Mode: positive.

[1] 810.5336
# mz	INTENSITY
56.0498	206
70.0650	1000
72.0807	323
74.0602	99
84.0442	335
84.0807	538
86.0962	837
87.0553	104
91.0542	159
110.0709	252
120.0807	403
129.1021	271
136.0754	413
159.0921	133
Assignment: Low-mass fragments fit 110.0709 C5H8N3+, 91.0542 C7H7+, 87.0553 C3H7N2O+, 86.0962 C5H12N+, 84.0807 C5H10N+, 84.0442 C4H6NO+, 74.0602 C3H8NO+, 72.0807 C4H10N+, 70.0650 C4H8N+, 56.0498 C3H6N+. It comes off at 401 s.

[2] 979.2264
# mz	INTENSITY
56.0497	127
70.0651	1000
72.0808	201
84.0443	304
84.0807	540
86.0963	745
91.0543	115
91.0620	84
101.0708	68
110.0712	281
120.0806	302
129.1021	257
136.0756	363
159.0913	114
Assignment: Low-mass fragments fit 159.0913 C10H11N2+, 110.0712 C5H8N3+, 101.0708 C4H9N2O+, 91.0543 C7H7+, 86.0963 C5H12N+, 84.0807 C5H10N+, 84.0443 C4H6NO+, 72.0808 C4H10N+, 70.0651 C4H8N+, 56.0497 C3H6N+. It comes off at 401 s.

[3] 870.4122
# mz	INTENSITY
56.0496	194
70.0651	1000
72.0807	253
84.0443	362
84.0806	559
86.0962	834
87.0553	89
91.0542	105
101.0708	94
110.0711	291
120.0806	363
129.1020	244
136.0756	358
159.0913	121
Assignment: Low-mass fragments fit 159.0913 C10H11N2+, 110.0711 C5H8N3+, 101.0708 C4H9N2O+, 91.0542 C7H7+, 87.0553 C3H7N2O+, 86.0962 C5H12N+, 84.0806 C5H10N+, 84.0443 C4H6NO+, 72.0807 C4H10N+, 70.0651 C4H8N+, 56.0496 C3H6N+. It comes off at 401 s.

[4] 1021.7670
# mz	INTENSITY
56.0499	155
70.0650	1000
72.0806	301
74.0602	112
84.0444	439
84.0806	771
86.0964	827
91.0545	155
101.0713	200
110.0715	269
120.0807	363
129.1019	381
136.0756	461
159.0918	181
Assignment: Low-mass fragments fit 159.0918 C10H11N2+, 110.0715 C5H8N3+, 101.0713 C4H9N2O+, 91.0545 C7H7+, 86.0964 C5H12N+, 84.0806 C5H10N+, 84.0444 C4H6NO+, 74.0602 C3H8NO+, 72.0806 C4H10N+, 70.0650 C4H8N+, 56.0499 C3H6N+. It comes off at 402 s.

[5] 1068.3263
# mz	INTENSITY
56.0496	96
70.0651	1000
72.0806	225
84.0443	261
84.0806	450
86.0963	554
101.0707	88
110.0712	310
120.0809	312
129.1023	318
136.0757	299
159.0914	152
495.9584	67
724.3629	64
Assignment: Low-mass fragments fit 159.0914 C10H11N2+, 110.0712 C5H8N3+, 101.0707 C4H9N2O+, 86.0963 C5H12N+, 84.0806 C5H10N+, 84.0443 C4H6NO+, 72.0806 C4H10N+, 70.0651 C4H8N+, 56.0496 C3H6N+. It comes off at 403 s.

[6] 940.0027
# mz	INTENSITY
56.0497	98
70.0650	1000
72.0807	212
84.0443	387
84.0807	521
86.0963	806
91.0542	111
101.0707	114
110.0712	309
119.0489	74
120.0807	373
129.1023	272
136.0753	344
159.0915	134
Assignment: Low-mass fragments fit 159.0915 C10H11N2+, 110.0712 C5H8N3+, 101.0707 C4H9N2O+, 91.0542 C7H7+, 86.0963 C5H12N+, 84.0807 C5H10N+, 84.0443 C4H6NO+, 72.0807 C4H10N+, 70.0650 C4H8N+, 56.0497 C3H6N+. It comes off at 405 s.

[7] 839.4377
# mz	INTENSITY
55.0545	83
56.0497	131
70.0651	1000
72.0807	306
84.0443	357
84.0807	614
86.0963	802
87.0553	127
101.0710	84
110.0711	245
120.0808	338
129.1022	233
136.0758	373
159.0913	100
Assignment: Low-mass fragments fit 159.0913 C10H11N2+, 110.0711 C5H8N3+, 101.0710 C4H9N2O+, 87.0553 C3H7N2O+, 86.0963 C5H12N+, 84.0807 C5H10N+, 84.0443 C4H6NO+, 72.0807 C4H10N+, 70.0651 C4H8N+, 56.0497 C3H6N+, 55.0545 C4H7+. It comes off at 407 s.

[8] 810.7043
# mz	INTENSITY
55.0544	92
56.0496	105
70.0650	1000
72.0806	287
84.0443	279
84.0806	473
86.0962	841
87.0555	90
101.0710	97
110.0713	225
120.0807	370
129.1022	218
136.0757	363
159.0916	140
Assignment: Likely formula C23H44N2O3 ([2M+NH4]+, ion C46H92N5O6+). Likely class: Carboxylic acids and derivatives. Another ion of the same compound would help confirm this. It comes off at 412 s.
Peak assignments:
- 55.0544 = C4H7+
- 56.0496 = C3H6N+
- 70.0650 = C4H8N+
- 72.0806 = C4H10N+
- 84.0443 = C4H6NO+
- 84.0806 = C5H10N+
- 86.0962 = C5H12N+
- 87.0555 = C3H7N2O+
- 101.0710 = C4H9N2O+
- 110.0713 = C5H8N3+
- 159.0916 = C10H11N2+

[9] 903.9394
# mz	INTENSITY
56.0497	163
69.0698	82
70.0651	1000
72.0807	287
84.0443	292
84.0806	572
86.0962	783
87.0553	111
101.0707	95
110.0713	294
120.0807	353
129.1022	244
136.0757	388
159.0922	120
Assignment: Low-mass fragments fit 110.0713 C5H8N3+, 101.0707 C4H9N2O+, 87.0553 C3H7N2O+, 86.0962 C5H12N+, 84.0806 C5H10N+, 84.0443 C4H6NO+, 72.0807 C4H10N+, 70.0651 C4H8N+, 69.0698 C5H9+, 56.0497 C3H6N+. It comes off at 415 s.

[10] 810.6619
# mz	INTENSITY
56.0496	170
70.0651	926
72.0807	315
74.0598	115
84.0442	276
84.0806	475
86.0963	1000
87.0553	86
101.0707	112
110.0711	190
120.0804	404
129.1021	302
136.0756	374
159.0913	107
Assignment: Low-mass fragments fit 159.0913 C10H11N2+, 110.0711 C5H8N3+, 101.0707 C4H9N2O+, 87.0553 C3H7N2O+, 86.0963 C5H12N+, 84.0806 C5H10N+, 84.0442 C4H6NO+, 74.0598 C3H8NO+, 72.0807 C4H10N+, 70.0651 C4H8N+, 56.0496 C3H6N+. It comes off at 416 s.

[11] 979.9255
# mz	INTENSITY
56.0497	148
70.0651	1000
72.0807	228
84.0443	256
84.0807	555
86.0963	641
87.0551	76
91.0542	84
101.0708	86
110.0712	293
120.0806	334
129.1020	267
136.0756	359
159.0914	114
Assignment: Low-mass fragments fit 159.0914 C10H11N2+, 110.0712 C5H8N3+, 101.0708 C4H9N2O+, 91.0542 C7H7+, 87.0551 C3H7N2O+, 86.0963 C5H12N+, 84.0807 C5H10N+, 84.0443 C4H6NO+, 72.0807 C4H10N+, 70.0651 C4H8N+, 56.0497 C3H6N+. It comes off at 423 s.

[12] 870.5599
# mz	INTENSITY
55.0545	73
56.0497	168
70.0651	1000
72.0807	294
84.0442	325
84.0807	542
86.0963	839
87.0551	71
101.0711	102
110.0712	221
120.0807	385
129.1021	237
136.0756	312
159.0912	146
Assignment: Low-mass fragments fit 159.0912 C10H11N2+, 110.0712 C5H8N3+, 101.0711 C4H9N2O+, 87.0551 C3H7N2O+, 86.0963 C5H12N+, 84.0807 C5H10N+, 84.0442 C4H6NO+, 72.0807 C4H10N+, 70.0651 C4H8N+, 56.0497 C3H6N+, 55.0545 C4H7+. It comes off at 424 s.

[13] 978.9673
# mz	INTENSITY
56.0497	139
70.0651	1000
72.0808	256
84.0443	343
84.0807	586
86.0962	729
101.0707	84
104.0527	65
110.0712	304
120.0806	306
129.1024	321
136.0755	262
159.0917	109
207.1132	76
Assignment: Low-mass fragments fit 159.0917 C10H11N2+, 110.0712 C5H8N3+, 101.0707 C4H9N2O+, 86.0962 C5H12N+, 84.0807 C5H10N+, 84.0443 C4H6NO+, 72.0808 C4H10N+, 70.0651 C4H8N+, 56.0497 C3H6N+. It comes off at 430 s.

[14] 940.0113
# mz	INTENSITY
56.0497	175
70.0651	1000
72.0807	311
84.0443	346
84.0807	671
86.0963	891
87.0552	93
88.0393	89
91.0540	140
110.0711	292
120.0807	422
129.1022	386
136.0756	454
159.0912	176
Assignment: Low-mass fragments fit 159.0912 C10H11N2+, 110.0711 C5H8N3+, 91.0540 C7H7+, 88.0393 C3H6NO2+, 87.0552 C3H7N2O+, 86.0963 C5H12N+, 84.0807 C5H10N+, 84.0443 C4H6NO+, 72.0807 C4H10N+, 70.0651 C4H8N+, 56.0497 C3H6N+. It comes off at 435 s.

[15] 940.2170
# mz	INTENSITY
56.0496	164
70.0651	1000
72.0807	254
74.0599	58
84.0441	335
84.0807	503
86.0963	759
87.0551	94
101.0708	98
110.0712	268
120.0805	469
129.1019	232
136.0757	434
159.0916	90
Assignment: Low-mass fragments fit 159.0916 C10H11N2+, 110.0712 C5H8N3+, 101.0708 C4H9N2O+, 87.0551 C3H7N2O+, 86.0963 C5H12N+, 84.0807 C5H10N+, 84.0441 C4H6NO+, 74.0599 C3H8NO+, 72.0807 C4H10N+, 70.0651 C4H8N+, 56.0496 C3H6N+. It comes off at 437 s.

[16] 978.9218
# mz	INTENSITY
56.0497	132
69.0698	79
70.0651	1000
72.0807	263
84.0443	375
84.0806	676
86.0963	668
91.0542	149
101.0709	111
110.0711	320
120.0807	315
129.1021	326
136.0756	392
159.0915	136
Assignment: Low-mass fragments fit 159.0915 C10H11N2+, 110.0711 C5H8N3+, 101.0709 C4H9N2O+, 91.0542 C7H7+, 86.0963 C5H12N+, 84.0806 C5H10N+, 84.0443 C4H6NO+, 72.0807 C4H10N+, 70.0651 C4H8N+, 69.0698 C5H9+, 56.0497 C3H6N+. It comes off at 437 s.

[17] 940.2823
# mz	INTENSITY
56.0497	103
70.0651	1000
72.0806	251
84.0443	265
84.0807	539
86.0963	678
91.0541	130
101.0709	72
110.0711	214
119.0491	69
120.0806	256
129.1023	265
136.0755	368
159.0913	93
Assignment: Low-mass fragments fit 159.0913 C10H11N2+, 110.0711 C5H8N3+, 101.0709 C4H9N2O+, 91.0541 C7H7+, 86.0963 C5H12N+, 84.0807 C5H10N+, 84.0443 C4H6NO+, 72.0806 C4H10N+, 70.0651 C4H8N+, 56.0497 C3H6N+. It comes off at 441 s.

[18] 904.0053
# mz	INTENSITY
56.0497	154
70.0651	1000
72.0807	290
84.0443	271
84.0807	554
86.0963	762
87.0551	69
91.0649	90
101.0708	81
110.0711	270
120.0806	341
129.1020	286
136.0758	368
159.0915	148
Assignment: Low-mass fragments fit 159.0915 C10H11N2+, 110.0711 C5H8N3+, 101.0708 C4H9N2O+, 87.0551 C3H7N2O+, 86.0963 C5H12N+, 84.0807 C5H10N+, 84.0443 C4H6NO+, 72.0807 C4H10N+, 70.0651 C4H8N+, 56.0497 C3H6N+. It comes off at 445 s.

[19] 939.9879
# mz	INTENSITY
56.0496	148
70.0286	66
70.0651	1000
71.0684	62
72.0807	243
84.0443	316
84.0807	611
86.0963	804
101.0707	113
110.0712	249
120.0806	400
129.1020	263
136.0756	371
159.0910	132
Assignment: Low-mass fragments fit 159.0910 C10H11N2+, 110.0712 C5H8N3+, 101.0707 C4H9N2O+, 86.0963 C5H12N+, 84.0807 C5H10N+, 84.0443 C4H6NO+, 72.0807 C4H10N+, 70.0651 C4H8N+, 70.0286 C3H4NO+, 56.0496 C3H6N+. It comes off at 448 s.

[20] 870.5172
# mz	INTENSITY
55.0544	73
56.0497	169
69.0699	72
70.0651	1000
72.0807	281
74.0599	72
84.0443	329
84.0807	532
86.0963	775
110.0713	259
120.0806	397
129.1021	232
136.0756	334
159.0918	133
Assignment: Low-mass fragments fit 159.0918 C10H11N2+, 110.0713 C5H8N3+, 86.0963 C5H12N+, 84.0807 C5H10N+, 84.0443 C4H6NO+, 74.0599 C3H8NO+, 72.0807 C4H10N+, 70.0651 C4H8N+, 69.0699 C5H9+, 56.0497 C3H6N+, 55.0544 C4H7+. It comes off at 449 s.

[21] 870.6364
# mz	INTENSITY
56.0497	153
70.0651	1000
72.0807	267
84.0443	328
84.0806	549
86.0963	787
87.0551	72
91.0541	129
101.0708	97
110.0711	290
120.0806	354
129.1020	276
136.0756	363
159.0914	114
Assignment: Low-mass fragments fit 159.0914 C10H11N2+, 110.0711 C5H8N3+, 101.0708 C4H9N2O+, 91.0541 C7H7+, 87.0551 C3H7N2O+, 86.0963 C5H12N+, 84.0806 C5H10N+, 84.0443 C4H6NO+, 72.0807 C4H10N+, 70.0651 C4H8N+, 56.0497 C3H6N+. It comes off at 449 s.

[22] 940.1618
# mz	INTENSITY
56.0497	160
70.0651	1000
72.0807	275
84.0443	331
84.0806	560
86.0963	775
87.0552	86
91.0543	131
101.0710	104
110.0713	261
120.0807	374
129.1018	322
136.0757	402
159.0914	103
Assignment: Low-mass fragments fit 159.0914 C10H11N2+, 110.0713 C5H8N3+, 101.0710 C4H9N2O+, 91.0543 C7H7+, 87.0552 C3H7N2O+, 86.0963 C5H12N+, 84.0806 C5H10N+, 84.0443 C4H6NO+, 72.0807 C4H10N+, 70.0651 C4H8N+, 56.0497 C3H6N+. It comes off at 450 s.

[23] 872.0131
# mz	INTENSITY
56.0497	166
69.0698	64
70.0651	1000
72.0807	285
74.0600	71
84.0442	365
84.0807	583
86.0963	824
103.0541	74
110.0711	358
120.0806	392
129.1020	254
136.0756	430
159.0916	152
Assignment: Low-mass fragments fit 159.0916 C10H11N2+, 110.0711 C5H8N3+, 103.0541 C8H7+, 86.0963 C5H12N+, 84.0807 C5H10N+, 84.0442 C4H6NO+, 74.0600 C3H8NO+, 72.0807 C4H10N+, 70.0651 C4H8N+, 69.0698 C5H9+, 56.0497 C3H6N+. It comes off at 453 s.

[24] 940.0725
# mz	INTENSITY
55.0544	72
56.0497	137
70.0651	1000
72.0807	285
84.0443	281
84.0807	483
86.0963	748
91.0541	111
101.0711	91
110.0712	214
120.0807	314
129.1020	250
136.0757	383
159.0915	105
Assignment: Low-mass fragments fit 159.0915 C10H11N2+, 110.0712 C5H8N3+, 101.0711 C4H9N2O+, 91.0541 C7H7+, 86.0963 C5H12N+, 84.0807 C5H10N+, 84.0443 C4H6NO+, 72.0807 C4H10N+, 70.0651 C4H8N+, 56.0497 C3H6N+, 55.0544 C4H7+. It comes off at 457 s.

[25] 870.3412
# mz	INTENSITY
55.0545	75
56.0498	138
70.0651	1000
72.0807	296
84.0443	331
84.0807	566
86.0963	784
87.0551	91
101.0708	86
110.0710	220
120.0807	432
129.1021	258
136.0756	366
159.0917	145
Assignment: Low-mass fragments fit 159.0917 C10H11N2+, 110.0710 C5H8N3+, 101.0708 C4H9N2O+, 87.0551 C3H7N2O+, 86.0963 C5H12N+, 84.0807 C5H10N+, 84.0443 C4H6NO+, 72.0807 C4H10N+, 70.0651 C4H8N+, 56.0498 C3H6N+, 55.0545 C4H7+. It comes off at 459 s.

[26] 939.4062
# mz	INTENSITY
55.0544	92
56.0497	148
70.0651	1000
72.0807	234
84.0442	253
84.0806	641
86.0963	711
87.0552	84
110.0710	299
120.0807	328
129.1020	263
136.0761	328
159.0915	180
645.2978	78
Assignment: Low-mass fragments fit 159.0915 C10H11N2+, 110.0710 C5H8N3+, 87.0552 C3H7N2O+, 86.0963 C5H12N+, 84.0806 C5H10N+, 84.0442 C4H6NO+, 72.0807 C4H10N+, 70.0651 C4H8N+, 56.0497 C3H6N+, 55.0544 C4H7+. It comes off at 459 s.

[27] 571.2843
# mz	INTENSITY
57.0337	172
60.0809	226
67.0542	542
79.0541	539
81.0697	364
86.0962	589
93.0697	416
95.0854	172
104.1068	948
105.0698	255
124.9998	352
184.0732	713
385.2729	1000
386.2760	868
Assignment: Probably LPS 22:6, C28H44NO9P, as [M+H]+. What was isolated is the M+1 isotope of that ion. It comes off at 459 s.

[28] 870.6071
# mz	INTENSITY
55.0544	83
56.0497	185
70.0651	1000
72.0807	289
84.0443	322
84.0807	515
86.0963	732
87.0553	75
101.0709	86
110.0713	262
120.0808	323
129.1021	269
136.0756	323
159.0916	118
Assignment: Low-mass fragments fit 159.0916 C10H11N2+, 110.0713 C5H8N3+, 101.0709 C4H9N2O+, 87.0553 C3H7N2O+, 86.0963 C5H12N+, 84.0807 C5H10N+, 84.0443 C4H6NO+, 72.0807 C4H10N+, 70.0651 C4H8N+, 56.0497 C3H6N+, 55.0544 C4H7+. It comes off at 464 s.

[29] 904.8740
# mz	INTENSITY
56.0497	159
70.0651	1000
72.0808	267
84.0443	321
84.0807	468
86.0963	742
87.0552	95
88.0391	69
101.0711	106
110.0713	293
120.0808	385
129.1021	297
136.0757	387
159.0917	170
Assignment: Low-mass fragments fit 159.0917 C10H11N2+, 110.0713 C5H8N3+, 101.0711 C4H9N2O+, 88.0391 C3H6NO2+, 87.0552 C3H7N2O+, 86.0963 C5H12N+, 84.0807 C5H10N+, 84.0443 C4H6NO+, 72.0808 C4H10N+, 70.0651 C4H8N+, 56.0497 C3H6N+. It comes off at 465 s.

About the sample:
Organism: Mus musculus
Acquired on: Q Exactive
Material: liver
Extract: 70% methanol
Genotype: wild type
Study: BAAT knockout mouse metabolome
Keywords: Mouse, bile acid, BAAT
